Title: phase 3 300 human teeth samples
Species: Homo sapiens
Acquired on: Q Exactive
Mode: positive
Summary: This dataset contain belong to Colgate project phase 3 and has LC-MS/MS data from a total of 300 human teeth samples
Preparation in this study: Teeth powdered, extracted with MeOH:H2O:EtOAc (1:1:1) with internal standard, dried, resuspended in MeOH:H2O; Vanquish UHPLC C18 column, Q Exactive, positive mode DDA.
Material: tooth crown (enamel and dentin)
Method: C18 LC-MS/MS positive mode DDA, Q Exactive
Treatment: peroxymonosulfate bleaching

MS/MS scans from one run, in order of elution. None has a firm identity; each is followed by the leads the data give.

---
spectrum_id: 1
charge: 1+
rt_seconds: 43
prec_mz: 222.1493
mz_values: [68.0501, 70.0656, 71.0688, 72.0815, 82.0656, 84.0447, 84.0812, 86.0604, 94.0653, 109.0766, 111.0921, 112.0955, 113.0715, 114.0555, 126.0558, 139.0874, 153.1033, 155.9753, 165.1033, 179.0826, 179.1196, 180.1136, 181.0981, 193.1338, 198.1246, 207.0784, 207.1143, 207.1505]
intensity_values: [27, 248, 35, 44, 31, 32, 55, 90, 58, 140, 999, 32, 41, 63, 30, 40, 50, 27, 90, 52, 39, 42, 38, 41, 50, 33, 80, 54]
Ion formula probably C13H20NO2+. Some main peaks are unassigned, so the spectrum may be mixed.

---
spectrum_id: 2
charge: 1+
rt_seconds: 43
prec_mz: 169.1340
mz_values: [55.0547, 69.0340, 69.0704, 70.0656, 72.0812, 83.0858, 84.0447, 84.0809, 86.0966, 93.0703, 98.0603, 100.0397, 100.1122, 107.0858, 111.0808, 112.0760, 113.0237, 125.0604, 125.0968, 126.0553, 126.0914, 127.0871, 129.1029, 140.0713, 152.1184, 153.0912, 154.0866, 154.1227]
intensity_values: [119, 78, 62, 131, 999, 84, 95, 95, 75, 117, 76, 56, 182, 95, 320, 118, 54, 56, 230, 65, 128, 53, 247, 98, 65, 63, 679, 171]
Likely formula C9H16N2O ([M+H]+, ion C9H17N2O+). Estimated probability 0.85.
Peak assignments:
- 129.1029 C6H13N2O+ (loss of C3H4)
- 127.0871 C6H11N2O+ (loss of C3H6)
- 126.0914 C7H12NO+ (loss of C2H5N)
- 125.0968 C8H13O+ (loss of CH4N2)
- 112.0760 C6H10NO+ (loss of C3H7N)
- 111.0808 C7H11O+ (loss of C2H6N2)
- 107.0858 C8H11+ (loss of CH6N2O)
- 100.1122 C6H14N+ (loss of C3H3NO)
- 98.0603 C5H8NO+ (loss of C4H9N)
- 93.0703 C7H9+ (loss of C2H8N2O)
- 86.0966 C5H12N+ (loss of C4H5NO)
- 84.0809 C5H10N+ (loss of C4H7NO)
- 84.0447 C4H6NO+ (loss of C5H11N)
- 83.0858 C6H11+ (loss of C3H6N2O)
- 72.0812 C4H10N+ (loss of C5H7NO)
- 70.0656 C4H8N+ (loss of C5H9NO)
- 69.0704 C5H9+
- 69.0340 C4H5O+
- 55.0547 C4H7+

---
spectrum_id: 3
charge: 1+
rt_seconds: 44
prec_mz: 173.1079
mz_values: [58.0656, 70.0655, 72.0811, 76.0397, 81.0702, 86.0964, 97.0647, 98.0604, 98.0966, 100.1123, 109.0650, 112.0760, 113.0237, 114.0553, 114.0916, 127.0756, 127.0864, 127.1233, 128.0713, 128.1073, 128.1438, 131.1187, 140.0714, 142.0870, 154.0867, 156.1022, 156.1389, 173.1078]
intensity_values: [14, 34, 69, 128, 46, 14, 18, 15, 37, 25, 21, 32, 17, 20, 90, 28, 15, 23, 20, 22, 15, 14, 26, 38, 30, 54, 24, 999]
Ion formula probably C11H13N2+. May be an in-source fragment.

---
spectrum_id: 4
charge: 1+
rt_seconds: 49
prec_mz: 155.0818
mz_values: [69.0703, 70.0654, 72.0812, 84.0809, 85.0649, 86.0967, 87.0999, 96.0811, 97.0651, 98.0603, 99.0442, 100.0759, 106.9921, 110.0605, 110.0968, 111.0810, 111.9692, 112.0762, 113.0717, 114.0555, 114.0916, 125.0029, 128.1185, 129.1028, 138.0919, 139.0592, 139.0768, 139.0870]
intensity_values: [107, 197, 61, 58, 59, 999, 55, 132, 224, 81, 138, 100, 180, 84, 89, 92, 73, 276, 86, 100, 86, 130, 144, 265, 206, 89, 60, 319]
Ion formula probably C7H11N2O2+. May be an in-source fragment. Some main peaks are unassigned, so the spectrum may be mixed.

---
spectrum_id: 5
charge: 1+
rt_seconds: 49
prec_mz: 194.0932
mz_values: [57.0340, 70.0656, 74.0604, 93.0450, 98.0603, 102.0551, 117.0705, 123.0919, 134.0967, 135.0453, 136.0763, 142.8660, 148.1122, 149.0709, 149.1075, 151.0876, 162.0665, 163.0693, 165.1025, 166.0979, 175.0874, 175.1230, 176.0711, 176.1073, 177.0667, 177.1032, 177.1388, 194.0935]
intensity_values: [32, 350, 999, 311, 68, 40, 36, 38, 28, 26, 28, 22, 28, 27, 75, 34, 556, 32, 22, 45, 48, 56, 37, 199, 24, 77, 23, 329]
Formula candidates: C9H12N3O2+ (score 0.56, explains 66%). If C9H12N3O2+: assigned ions: 166.0979 C8H12N3O+, 162.0665 C8H8N3O+, 102.0551 C4H8NO2+, 98.0603 C5H8NO+, 93.0450 C5H5N2+, 74.0604 C3H8NO+, 70.0656 C4H8N+. Precursor loses CH4O to 162.0665.

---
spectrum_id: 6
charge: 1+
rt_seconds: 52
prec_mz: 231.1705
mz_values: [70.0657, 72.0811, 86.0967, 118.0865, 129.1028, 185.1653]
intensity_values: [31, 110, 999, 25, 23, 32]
[M+H]+ of C11H22N2O3; a weak lead is H-Ile-Val-OH, CCC(C)C(N)C(=O)NC(C(=O)O)C(C)C or something close to it. Class: Carboxylic acids and derivatives. Estimated probability 0.52.
Ranked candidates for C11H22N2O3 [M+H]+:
- 52% H-Ile-Val-OH, CCC(C)C(N)C(=O)NC(C(=O)O)C(C)C
- 6% Leucylvaline, CC(C)CC(N)C(=O)NC(C(=O)O)C(C)C
- 42% not listed
Peak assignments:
- 86.0967 C5H12N+
- 72.0811 C4H10N+

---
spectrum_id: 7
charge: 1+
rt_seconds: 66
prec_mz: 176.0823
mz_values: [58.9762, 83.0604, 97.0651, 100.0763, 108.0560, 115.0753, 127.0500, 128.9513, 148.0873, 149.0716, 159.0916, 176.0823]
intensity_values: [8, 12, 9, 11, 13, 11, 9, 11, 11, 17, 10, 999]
Ion formula probably C9H10N3O+.

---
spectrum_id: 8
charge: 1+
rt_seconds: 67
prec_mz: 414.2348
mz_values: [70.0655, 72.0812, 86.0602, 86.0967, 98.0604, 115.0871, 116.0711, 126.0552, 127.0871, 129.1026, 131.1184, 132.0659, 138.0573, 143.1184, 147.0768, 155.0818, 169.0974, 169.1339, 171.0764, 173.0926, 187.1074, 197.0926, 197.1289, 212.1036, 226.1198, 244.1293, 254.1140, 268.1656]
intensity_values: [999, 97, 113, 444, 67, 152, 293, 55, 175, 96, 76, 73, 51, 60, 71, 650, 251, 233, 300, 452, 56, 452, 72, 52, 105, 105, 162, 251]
Likely formula C18H31N5O6 ([M+H]+, ion C18H32N5O6+). Estimated probability 0.70.
Peak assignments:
- 268.1656 C13H22N3O3+
- 254.1140 C11H16N3O4+
- 244.1293 C10H18N3O4+
- 226.1198 C10H16N3O3+
- 212.1036 C9H14N3O3+
- 197.1289 C10H17N2O2+
- 197.0926 C9H13N2O3+
- 187.1074 C8H15N2O3+
- 173.0926 C7H13N2O3+
- 171.0764 C7H11N2O3+
- 169.1339 C9H17N2O+
- 169.0974 C8H13N2O2+
- 155.0818 C7H11N2O2+
- 147.0768 C5H11N2O3+
- 143.1184 C7H15N2O+
- 132.0659 C5H10NO3+
- 131.1184 C6H15N2O+
- 129.1026 C6H13N2O+
- 127.0871 C6H11N2O+
- 126.0552 C6H8NO2+
- 116.0711 C5H10NO2+
- 115.0871 C5H11N2O+
- 98.0604 C5H8NO+
- 86.0967 C5H12N+
- 86.0602 C4H8NO+
- 72.0812 C4H10N+
- 70.0655 C4H8N+

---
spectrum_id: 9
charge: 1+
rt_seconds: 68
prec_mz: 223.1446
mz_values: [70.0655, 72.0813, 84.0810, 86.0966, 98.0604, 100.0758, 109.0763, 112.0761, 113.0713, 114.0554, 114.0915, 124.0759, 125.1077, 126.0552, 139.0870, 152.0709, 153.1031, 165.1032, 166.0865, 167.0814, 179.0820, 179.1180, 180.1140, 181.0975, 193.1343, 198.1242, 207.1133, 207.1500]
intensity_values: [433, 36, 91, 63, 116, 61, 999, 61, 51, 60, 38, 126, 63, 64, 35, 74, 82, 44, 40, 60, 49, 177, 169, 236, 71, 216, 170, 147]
Ion formula probably C12H19N2O2+. Estimated probability 0.84.
Peak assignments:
- 207.1133 C11H15N2O2+ (loss of CH4)
- 193.1343 C11H17N2O+ (loss of CH2O)
- 181.0975 C9H13N2O2+ (loss of C3H6)
- 180.1140 C11H16O2+•
- 179.1180 C10H15N2O+ (loss of C2H4O)
- 179.0820 C9H11N2O2+ (loss of C3H8)
- 167.0814 C8H11N2O2+ (loss of C4H8)
- 166.0865 C9H12NO2+ (loss of C3H7N)
- 165.1032 C9H13N2O+ (loss of C3H6O)
- 153.1031 C8H13N2O+ (loss of C4H6O)
- 152.0709 C8H10NO2+ (loss of C4H9N)
- 126.0552 C6H8NO2+ (loss of C6H11N)
- 125.1077 C7H13N2+ (loss of C5H6O2)
- 124.0759 C7H10NO+ (loss of C5H9NO)
- 114.0554 C5H8NO2+
- 113.0713 C5H9N2O+
- 112.0761 C6H10NO+
- 109.0763 C6H9N2+
- 100.0758 C5H10NO+
- 98.0604 C5H8NO+
- 86.0966 C5H12N+
- 84.0810 C5H10N+
- 70.0655 C4H8N+

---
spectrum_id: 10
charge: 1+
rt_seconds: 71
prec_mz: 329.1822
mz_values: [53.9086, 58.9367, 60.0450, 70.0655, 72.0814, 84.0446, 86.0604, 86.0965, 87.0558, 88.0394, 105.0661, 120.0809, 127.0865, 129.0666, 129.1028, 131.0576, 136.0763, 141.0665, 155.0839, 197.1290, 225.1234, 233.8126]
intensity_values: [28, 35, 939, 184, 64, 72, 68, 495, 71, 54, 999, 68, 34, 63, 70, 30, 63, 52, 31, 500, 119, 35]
Likely formula C14H24N4O5 ([M+H]+, ion C14H25N4O5+). Estimated probability 0.90.
Ranked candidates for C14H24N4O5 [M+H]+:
- 10% CC(C)CC(NC(=O)C1CCC(=O)N1)C(=O)NC(CO)C(N)=O (in silico)
- 90% not listed
Peak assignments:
- 225.1234 C11H17N2O3+
- 197.1290 C10H17N2O2+
- 141.0665 C6H9N2O2+
- 136.0763 C8H10NO+
- 129.1028 C6H13N2O+
- 129.0666 C5H9N2O2+
- 120.0809 C8H10N+
- 105.0661 C3H9N2O2+
- 88.0394 C3H6NO2+
- 87.0558 C3H7N2O+
- 86.0965 C5H12N+
- 86.0604 C4H8NO+
- 84.0446 C4H6NO+
- 72.0814 C4H10N+
- 70.0655 C4H8N+
- 60.0450 C2H6NO+

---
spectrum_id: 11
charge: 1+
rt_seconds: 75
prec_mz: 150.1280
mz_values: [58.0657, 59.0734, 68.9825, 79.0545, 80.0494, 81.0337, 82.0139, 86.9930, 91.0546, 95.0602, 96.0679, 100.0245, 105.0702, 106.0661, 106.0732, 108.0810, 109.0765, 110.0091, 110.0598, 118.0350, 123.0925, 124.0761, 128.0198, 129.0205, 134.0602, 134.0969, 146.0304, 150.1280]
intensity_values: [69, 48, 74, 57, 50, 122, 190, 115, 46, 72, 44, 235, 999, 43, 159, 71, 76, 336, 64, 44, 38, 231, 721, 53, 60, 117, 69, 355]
Composition C10H16N+; not identified further.

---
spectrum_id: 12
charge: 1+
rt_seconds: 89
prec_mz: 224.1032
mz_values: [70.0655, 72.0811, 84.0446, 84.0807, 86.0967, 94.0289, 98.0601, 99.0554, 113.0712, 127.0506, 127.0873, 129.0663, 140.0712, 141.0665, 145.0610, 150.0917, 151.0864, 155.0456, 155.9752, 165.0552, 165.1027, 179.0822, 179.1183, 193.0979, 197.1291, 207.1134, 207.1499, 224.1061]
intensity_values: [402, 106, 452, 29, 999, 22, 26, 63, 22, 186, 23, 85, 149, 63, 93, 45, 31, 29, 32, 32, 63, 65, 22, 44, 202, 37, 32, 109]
Composition C10H14N3O3+; not identified further. Estimated probability 0.91.
Peak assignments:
- 224.1061 C10H14N3O3+ (precursor)
- 179.0822 C9H11N2O2+ (loss of CH3NO)
- 165.1027 C9H13N2O+ (loss of CHNO2)
- 150.0917 C9H12NO+ (loss of CH2N2O2)
- 145.0610 C5H9N2O3+ (loss of C5H5N)
- 141.0665 C6H9N2O2+ (loss of C4H5NO)
- 140.0712 C7H10NO2+ (loss of C3H4N2O)
- 129.0663 C5H9N2O2+ (loss of C5H5NO)
- 127.0506 C5H7N2O2+ (loss of C5H7NO)
- 99.0554 C4H7N2O+
- 84.0446 C4H6NO+
- 72.0811 C4H10N+
- 70.0655 C4H8N+

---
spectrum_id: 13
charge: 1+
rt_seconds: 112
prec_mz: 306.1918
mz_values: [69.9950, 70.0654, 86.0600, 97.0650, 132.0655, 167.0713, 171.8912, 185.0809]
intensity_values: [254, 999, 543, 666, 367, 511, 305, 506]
Ion formula probably C14H28NO6+. This ion alone may not settle the call. Estimated probability 0.82.
Peak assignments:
- 167.0713 C9H11O3+
- 132.0655 C5H10NO3+
- 97.0650 C6H9O+
- 86.0600 C4H8NO+
- 70.0654 C4H8N+

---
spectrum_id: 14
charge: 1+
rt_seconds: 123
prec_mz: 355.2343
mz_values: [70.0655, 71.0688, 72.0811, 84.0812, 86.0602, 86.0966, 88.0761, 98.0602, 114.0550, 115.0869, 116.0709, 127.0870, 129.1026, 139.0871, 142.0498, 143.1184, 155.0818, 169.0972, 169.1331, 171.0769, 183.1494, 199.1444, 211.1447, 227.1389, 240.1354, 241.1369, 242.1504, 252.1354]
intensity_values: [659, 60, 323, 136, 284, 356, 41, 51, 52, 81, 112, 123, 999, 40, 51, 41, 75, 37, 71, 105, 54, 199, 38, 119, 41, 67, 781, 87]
Likely formula C17H30N4O4 ([M+H]+, ion C17H31N4O4+). Estimated probability 0.81.
Peak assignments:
- 252.1354 C12H18N3O3+
- 242.1504 C11H20N3O3+
- 240.1354 C11H18N3O3+
- 227.1389 C11H19N2O3+
- 199.1444 C10H19N2O2+
- 183.1494 C10H19N2O+
- 171.0769 C7H11N2O3+
- 169.1331 C9H17N2O+
- 155.0818 C7H11N2O2+
- 143.1184 C7H15N2O+
- 142.0498 C6H8NO3+
- 139.0871 C7H11N2O+
- 129.1026 C6H13N2O+
- 127.0870 C6H11N2O+
- 116.0709 C5H10NO2+
- 115.0869 C5H11N2O+
- 114.0550 C5H8NO2+
- 98.0602 C5H8NO+
- 88.0761 C4H10NO+
- 86.0966 C5H12N+
- 86.0602 C4H8NO+
- 84.0812 C5H10N+
- 72.0811 C4H10N+
- 70.0655 C4H8N+

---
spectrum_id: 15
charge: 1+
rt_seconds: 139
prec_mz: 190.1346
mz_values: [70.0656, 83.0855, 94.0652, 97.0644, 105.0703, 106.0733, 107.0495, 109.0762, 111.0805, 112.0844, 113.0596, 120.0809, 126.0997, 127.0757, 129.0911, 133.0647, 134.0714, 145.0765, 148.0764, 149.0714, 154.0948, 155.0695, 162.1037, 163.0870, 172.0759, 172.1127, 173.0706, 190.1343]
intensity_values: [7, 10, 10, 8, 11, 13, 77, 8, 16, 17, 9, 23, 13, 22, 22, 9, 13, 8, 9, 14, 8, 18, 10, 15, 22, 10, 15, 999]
Composition C11H16N3+; not identified further. This scan alone may not settle the call.

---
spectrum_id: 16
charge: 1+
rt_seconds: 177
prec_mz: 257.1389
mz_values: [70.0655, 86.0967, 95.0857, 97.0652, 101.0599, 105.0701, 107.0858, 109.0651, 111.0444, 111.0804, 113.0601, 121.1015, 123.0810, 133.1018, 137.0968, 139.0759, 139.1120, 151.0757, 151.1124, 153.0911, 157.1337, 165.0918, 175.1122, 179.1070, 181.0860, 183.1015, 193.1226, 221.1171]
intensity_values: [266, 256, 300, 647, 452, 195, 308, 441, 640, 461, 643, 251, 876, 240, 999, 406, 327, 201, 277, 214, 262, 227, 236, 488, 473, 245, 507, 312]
Precursor loses 2 H2O to 221.1171, CH2O2 + H2O to 193.1226, C6H10O4 to 111.0804, C6H10O5 to 95.0857. Low-mass fragments fit 165.0918 C10H13O2+, 151.1124 C10H15O+, 151.0757 C9H11O2+, 139.1120 C9H15O+, 139.0759 C8H11O2+, 137.0968 C9H13O+, 133.1018 C10H13+, 121.1015 C9H13+, 113.0601 C6H9O2+, 111.0804 C7H11O+, 111.0444 C6H7O2+, 109.0651 C7H9O+, 107.0858 C8H11+, 105.0701 C8H9+, 101.0599 C5H9O2+, 97.0652 C6H9O+, 95.0857 C7H11+, 86.0967 C5H12N+, 70.0655 C4H8N+. Commonly read as 86.0967 (leucine or isoleucine immonium), 70.0655 (proline immonium), though other structures fit.

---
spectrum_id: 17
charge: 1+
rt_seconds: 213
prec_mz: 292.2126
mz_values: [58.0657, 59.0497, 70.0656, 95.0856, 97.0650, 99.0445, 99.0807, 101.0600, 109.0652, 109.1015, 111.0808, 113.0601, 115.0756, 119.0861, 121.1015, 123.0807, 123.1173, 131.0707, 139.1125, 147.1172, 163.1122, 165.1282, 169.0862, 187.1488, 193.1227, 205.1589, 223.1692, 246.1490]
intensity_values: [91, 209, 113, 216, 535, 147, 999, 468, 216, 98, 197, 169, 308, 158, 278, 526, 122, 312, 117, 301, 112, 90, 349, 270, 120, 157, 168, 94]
Likely formula C14H26O5 ([M+NH4]+, ion C14H30NO5+). Estimated probability 0.77.
Peak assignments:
- 193.1227 C12H17O2+ (loss of C2H13NO3)
- 165.1282 C11H17O+
- 163.1122 C11H15O+
- 147.1172 C11H15+
- 139.1125 C9H15O+
- 131.0707 C6H11O3+
- 123.1173 C9H15+
- 121.1015 C9H13+
- 119.0861 C9H11+
- 115.0756 C6H11O2+
- 113.0601 C6H9O2+
- 111.0808 C7H11O+
- 109.1015 C8H13+
- 109.0652 C7H9O+
- 101.0600 C5H9O2+
- 99.0807 C6H11O+
- 99.0445 C5H7O2+
- 97.0650 C6H9O+
- 95.0856 C7H11+
- 59.0497 C3H7O+

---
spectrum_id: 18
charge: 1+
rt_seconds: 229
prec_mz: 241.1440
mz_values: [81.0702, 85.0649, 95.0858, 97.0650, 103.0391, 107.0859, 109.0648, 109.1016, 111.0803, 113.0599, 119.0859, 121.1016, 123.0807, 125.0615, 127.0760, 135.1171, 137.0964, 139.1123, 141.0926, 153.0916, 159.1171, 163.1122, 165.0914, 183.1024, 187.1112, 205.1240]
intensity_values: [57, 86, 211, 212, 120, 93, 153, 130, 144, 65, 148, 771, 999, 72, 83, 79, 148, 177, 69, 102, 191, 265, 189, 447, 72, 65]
Likely formula C13H20O4 ([M+H]+, ion C13H21O4+). Estimated probability 0.79.
Peak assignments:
- 187.1112 C13H15O+ (loss of 3 H2O)
- 183.1024 C10H15O3+ (loss of C3H6O)
- 165.0914 C10H13O2+ (loss of C3H8O2)
- 163.1122 C11H15O+ (loss of C2H6O3)
- 159.1171 C12H15+ (loss of CH6O4)
- 153.0916 C9H13O2+ (loss of C4H8O2)
- 139.1123 C9H15O+
- 137.0964 C9H13O+
- 135.1171 C10H15+
- 127.0760 C7H11O2+
- 121.1016 C9H13+
- 119.0859 C9H11+
- 113.0599 C6H9O2+
- 111.0803 C7H11O+
- 109.1016 C8H13+
- 109.0648 C7H9O+
- 107.0859 C8H11+
- 103.0391 C4H7O3+
- 97.0650 C6H9O+
- 95.0858 C7H11+
- 85.0649 C5H9O+
- 81.0702 C6H9+

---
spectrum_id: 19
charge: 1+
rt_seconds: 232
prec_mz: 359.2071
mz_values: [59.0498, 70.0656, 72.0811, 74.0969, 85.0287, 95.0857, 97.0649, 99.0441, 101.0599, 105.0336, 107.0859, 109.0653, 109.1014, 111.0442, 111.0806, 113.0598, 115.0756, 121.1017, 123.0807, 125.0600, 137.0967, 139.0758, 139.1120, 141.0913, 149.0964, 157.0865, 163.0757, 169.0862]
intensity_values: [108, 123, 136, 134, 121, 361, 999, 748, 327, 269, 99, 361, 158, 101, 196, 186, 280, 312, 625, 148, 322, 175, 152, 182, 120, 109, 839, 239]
Low-mass fragments fit 157.0865 C8H13O3+, 149.0964 C10H13O+, 141.0913 C8H13O2+, 139.1120 C9H15O+, 139.0758 C8H11O2+, 137.0967 C9H13O+, 125.0600 C7H9O2+, 121.1017 C9H13+, 115.0756 C6H11O2+, 113.0598 C6H9O2+, 111.0806 C7H11O+, 111.0442 C6H7O2+, 109.1014 C8H13+, 109.0653 C7H9O+, 107.0859 C8H11+, 101.0599 C5H9O2+, 99.0441 C5H7O2+, 97.0649 C6H9O+, 95.0857 C7H11+, 85.0287 C4H5O2+, 74.0969 C4H12N+, 72.0811 C4H10N+, 70.0656 C4H8N+, 59.0498 C3H7O+.
